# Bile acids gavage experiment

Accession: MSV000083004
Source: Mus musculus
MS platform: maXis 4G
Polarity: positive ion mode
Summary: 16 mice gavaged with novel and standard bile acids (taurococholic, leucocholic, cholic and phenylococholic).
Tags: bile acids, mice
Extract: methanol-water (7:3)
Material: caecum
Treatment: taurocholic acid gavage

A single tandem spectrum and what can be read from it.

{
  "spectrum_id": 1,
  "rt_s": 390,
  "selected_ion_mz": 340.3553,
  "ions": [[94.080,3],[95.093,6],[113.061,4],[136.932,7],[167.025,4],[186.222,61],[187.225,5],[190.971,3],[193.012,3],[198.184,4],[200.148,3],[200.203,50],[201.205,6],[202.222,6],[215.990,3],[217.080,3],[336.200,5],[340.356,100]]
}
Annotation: The ion is C22H46NO+. This scan alone may not settle the call.
